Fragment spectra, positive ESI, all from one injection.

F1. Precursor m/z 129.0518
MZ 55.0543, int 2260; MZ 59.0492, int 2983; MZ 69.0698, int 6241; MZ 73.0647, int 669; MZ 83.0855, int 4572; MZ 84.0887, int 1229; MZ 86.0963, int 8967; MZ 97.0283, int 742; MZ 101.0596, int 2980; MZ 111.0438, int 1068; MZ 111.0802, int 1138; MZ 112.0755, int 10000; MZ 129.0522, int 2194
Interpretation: By mass alone: 73.0647 C4H9O+, 59.0492 C3H7O+. Retention time: 811 s.

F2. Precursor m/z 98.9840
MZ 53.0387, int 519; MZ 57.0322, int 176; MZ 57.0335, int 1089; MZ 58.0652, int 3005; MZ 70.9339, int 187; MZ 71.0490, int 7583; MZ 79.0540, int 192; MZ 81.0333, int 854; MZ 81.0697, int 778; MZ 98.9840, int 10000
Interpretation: Unassigned. Retention time: 810 s.

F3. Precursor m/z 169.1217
MZ 57.0336, int 881, annotation C3H5O+ loss of C7H12O; MZ 67.0542, int 1023, annotation C5H7+ loss of C5H10O2; MZ 69.0698, int 826, annotation C5H9+ loss of C5H8O2; MZ 71.0491, int 1714, annotation C4H7O+ loss of C6H10O; MZ 81.0697, int 3494, annotation C6H9+ loss of C4H8O2; MZ 83.0856, int 700, annotation C6H11+ loss of C4H6O2; MZ 85.0283, int 774, annotation C4H5O2+ loss of C6H12; MZ 85.0648, int 1818, annotation C5H9O+ loss of C5H8O; MZ 90.9477, int 1733; MZ 93.0698, int 1650, annotation C7H9+ loss of C3H8O2; MZ 95.0854, int 2336, annotation C7H11+ loss of C3H6O2; MZ 99.0439, int 1110, annotation C5H7O2+ loss of C5H10; MZ 104.9632, int 6714; MZ 106.9434, int 918; MZ 107.0853, int 1636, annotation C8H11+ loss of C2H6O2; MZ 108.9587, int 2472; MZ 109.0647, int 3416, annotation C7H9O+ loss of C3H8O; MZ 109.1011, int 4060, annotation C8H13+ loss of C2H4O2; MZ 111.0804, int 1526, annotation C7H11O+ loss of C3H6O; MZ 113.0596, int 1915, annotation C6H9O2+ loss of C4H8; MZ 118.9787, int 3721; MZ 122.9737, int 6475; MZ 123.0802, int 4006, annotation C8H11O+ loss of C2H6O; MZ 123.1166, int 4556, annotation C9H15+ loss of CH2O2; MZ 125.0956, int 722, annotation C8H13O+ loss of C2H4O; MZ 127.0749, int 1057, annotation C7H11O2+ loss of C3H6; MZ 133.1009, int 1443, annotation C10H13+ loss of 2 H2O; MZ 136.9893, int 10000; MZ 137.0596, int 1104; MZ 139.1116, int 759, annotation C9H15O+ loss of CH2O; MZ 141.0909, int 1146, annotation C8H13O2+ loss of C2H4; MZ 151.0051, int 811; MZ 151.0751, int 2181; MZ 151.1114, int 3904, annotation C10H15O+ loss of H2O; MZ 155.0701, int 814; MZ 169.1219, int 9585, annotation C10H17O2+ precursor
Interpretation: Ion C10H17O2+, likely [M+H]+ of C10H16O2; structure open. Retention time: 812 s.

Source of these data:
Mass spectrometer: Q Exactive HF
Sample metadata: setting: river, Luxembourg monitoring; extract: solid-phase extraction (HLB disk), acetonitrile/water 10:90; material: river surface water; method: LC-HRMS Q Exactive HF, positive mode
Data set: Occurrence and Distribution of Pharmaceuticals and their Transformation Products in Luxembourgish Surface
